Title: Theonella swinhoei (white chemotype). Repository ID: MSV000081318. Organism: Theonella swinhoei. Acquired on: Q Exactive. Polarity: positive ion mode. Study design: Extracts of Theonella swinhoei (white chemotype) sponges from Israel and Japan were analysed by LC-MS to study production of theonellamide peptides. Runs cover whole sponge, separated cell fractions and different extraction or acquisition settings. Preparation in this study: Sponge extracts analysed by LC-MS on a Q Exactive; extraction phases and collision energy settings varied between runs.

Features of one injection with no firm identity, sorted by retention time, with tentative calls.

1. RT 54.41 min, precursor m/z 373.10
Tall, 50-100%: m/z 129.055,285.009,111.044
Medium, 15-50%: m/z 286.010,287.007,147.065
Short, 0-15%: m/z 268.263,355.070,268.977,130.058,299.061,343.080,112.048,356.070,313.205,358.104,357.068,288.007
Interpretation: Likely magnesium adduct ion: MgC18H18N2O4Na+. Confidence 0.52.

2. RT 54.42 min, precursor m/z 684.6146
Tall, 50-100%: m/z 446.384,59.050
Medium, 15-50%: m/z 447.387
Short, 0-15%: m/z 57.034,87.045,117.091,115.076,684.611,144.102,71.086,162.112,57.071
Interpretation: Low-mass fragments fit 117.091 C6H13O2+, 115.076 C6H11O2+, 87.045 C4H7O2+, 71.086 C5H11+, 59.050 C3H7O+, 57.034 C3H5O+.

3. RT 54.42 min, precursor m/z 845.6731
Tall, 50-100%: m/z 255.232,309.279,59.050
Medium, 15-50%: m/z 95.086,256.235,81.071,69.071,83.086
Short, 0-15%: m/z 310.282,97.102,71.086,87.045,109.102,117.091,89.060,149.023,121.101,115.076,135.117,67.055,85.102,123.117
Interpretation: Low-mass fragments fit 97.102 C7H13+, 95.086 C7H11+, 87.045 C4H7O2+, 83.086 C6H11+, 81.071 C6H9+, 71.086 C5H11+, 69.071 C5H9+, 59.050 C3H7O+.

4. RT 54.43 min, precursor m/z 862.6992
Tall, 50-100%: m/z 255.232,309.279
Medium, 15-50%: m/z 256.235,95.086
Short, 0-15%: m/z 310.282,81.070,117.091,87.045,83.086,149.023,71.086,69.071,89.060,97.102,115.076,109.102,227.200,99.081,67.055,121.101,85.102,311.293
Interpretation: Low-mass fragments fit 117.091 C6H13O2+, 95.086 C7H11+, 89.060 C4H9O2+, 87.045 C4H7O2+, 83.086 C6H11+, 81.070 C6H9+, 71.086 C5H11+, 69.071 C5H9+.

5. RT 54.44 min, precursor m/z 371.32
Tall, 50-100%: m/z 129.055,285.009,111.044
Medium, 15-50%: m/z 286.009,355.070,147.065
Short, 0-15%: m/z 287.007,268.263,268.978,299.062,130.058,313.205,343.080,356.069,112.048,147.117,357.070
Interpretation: Likely siloxane background ion. This scan alone may not settle the call. Confidence 0.93.

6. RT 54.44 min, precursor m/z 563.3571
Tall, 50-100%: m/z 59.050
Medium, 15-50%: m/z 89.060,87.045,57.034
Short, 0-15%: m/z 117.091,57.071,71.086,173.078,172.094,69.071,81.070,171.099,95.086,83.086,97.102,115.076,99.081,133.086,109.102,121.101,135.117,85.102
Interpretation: Low-mass fragments fit 117.091 C6H13O2+, 89.060 C4H9O2+, 87.045 C4H7O2+, 71.086 C5H11+, 69.071 C5H9+, 59.050 C3H7O+, 57.071 C4H9+, 57.034 C3H5O+. Often a marker: 89.060 (polyethylene glycol unit); isomers are possible.

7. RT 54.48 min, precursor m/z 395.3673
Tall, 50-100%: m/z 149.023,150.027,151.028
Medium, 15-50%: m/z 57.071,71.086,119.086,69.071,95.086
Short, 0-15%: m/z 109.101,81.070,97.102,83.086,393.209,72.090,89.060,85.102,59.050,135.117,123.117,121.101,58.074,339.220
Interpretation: Low-mass fragments fit 119.086 C9H11+, 109.101 C8H13+, 97.102 C7H13+, 95.086 C7H11+, 81.070 C6H9+, 71.086 C5H11+, 69.071 C5H9+, 57.071 C4H9+.

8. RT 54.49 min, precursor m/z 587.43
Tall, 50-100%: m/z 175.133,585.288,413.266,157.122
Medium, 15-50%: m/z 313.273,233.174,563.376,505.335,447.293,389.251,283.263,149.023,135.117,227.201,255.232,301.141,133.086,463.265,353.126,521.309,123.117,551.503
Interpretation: Low-mass fragments fit 135.117 C10H15+, 133.086 C6H13O3+, 123.117 C9H15+. Often a marker: 133.086 (polyethylene glycol unit); isomers are possible.

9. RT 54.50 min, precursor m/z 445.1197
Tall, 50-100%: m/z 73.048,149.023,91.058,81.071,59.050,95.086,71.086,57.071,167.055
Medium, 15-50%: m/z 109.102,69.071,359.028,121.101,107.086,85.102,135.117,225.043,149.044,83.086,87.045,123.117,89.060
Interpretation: Low-mass fragments fit 121.101 C9H13+, 109.102 C8H13+, 95.086 C7H11+, 81.071 C6H9+, 71.086 C5H11+, 69.071 C5H9+, 59.050 C3H7O+, 57.071 C4H9+.

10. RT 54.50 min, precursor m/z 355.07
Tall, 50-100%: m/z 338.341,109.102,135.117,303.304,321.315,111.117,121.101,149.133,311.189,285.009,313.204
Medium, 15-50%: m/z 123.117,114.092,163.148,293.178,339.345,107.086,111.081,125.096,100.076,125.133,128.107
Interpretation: Low-mass fragments fit 149.133 C11H17+, 135.117 C10H15+, 123.117 C9H15+, 121.101 C9H13+, 114.092 C6H12NO+, 111.117 C8H15+, 109.102 C8H13+, 107.086 C8H11+.

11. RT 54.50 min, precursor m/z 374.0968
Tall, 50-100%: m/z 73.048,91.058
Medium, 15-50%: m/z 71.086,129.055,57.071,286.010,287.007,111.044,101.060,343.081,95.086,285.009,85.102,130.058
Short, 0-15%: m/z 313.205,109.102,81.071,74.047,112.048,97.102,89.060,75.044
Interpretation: Low-mass fragments fit 129.055 C6H9O3+, 111.044 C6H7O2+, 109.102 C8H13+, 101.060 C5H9O2+, 95.086 C7H11+, 85.102 C6H13+, 81.071 C6H9+, 71.086 C5H11+.

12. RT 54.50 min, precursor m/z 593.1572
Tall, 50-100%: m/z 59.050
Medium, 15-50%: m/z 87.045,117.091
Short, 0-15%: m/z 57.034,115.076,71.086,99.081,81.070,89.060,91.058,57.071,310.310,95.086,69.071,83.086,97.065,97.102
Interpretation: Likely siloxane background ion. This scan alone may not settle the call. Confidence 0.89.

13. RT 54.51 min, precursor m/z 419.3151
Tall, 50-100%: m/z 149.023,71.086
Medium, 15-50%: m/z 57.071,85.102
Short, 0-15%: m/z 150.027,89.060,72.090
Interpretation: Low-mass fragments fit 89.060 C4H9O2+, 85.102 C6H13+, 71.086 C5H11+, 57.071 C4H9+.

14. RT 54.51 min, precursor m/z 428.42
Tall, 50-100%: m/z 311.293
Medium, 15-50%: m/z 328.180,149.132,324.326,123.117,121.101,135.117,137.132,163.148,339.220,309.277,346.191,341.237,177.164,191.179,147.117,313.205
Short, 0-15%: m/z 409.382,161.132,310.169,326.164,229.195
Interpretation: Low-mass fragments fit 149.132 C11H17+, 135.117 C10H15+, 123.117 C9H15+, 121.101 C9H13+.

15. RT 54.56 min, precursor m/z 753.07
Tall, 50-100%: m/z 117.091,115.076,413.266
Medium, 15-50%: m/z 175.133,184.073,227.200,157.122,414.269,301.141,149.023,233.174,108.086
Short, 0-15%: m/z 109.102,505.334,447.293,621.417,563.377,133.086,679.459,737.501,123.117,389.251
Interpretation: Low-mass fragments fit 123.117 C9H15+, 117.091 C6H13O2+, 115.076 C6H11O2+, 109.102 C8H13+.

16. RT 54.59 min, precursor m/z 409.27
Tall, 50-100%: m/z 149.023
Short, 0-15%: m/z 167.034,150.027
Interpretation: Not annotated.

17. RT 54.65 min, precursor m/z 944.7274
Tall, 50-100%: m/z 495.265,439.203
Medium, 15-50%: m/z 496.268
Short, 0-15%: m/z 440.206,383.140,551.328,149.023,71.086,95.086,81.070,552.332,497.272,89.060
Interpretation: Low-mass fragments fit 95.086 C7H11+, 71.086 C5H11+.

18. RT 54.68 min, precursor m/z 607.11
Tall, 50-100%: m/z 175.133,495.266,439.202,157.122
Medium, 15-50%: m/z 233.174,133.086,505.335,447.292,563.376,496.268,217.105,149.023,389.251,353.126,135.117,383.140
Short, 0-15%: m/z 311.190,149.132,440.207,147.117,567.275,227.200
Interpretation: Low-mass fragments fit 149.132 C11H17+.

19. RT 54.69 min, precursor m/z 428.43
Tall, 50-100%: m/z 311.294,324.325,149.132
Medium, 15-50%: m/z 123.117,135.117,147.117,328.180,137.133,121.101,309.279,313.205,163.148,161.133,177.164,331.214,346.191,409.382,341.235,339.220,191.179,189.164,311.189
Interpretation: Low-mass fragments fit 161.133 C12H17+, 147.117 C11H15+, 137.133 C10H17+, 135.117 C10H15+, 123.117 C9H15+, 121.101 C9H13+.

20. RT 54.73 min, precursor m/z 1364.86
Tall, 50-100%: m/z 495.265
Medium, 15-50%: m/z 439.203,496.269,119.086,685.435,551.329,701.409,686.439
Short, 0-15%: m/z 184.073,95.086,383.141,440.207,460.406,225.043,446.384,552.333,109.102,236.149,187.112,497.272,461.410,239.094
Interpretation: Low-mass fragments fit 119.086 C9H11+, 109.102 C8H13+, 95.086 C7H11+.

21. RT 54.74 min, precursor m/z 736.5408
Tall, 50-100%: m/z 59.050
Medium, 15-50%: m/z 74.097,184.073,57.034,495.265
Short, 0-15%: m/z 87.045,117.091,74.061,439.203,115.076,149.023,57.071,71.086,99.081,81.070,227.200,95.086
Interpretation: Low-mass fragments fit 117.091 C6H13O2+, 115.076 C6H11O2+, 87.045 C4H7O2+, 74.097 C4H12N+, 74.061 C3H8NO+, 59.050 C3H7O+, 57.071 C4H9+, 57.034 C3H5O+.

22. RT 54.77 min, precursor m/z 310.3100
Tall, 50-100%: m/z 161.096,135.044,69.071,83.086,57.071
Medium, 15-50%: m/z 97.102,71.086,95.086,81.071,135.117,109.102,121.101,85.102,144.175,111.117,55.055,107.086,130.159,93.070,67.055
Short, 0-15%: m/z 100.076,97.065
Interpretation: Low-mass fragments fit 109.102 C8H13+, 97.102 C7H13+, 95.086 C7H11+, 83.086 C6H11+, 81.071 C6H9+, 71.086 C5H11+, 69.071 C5H9+, 57.071 C4H9+.
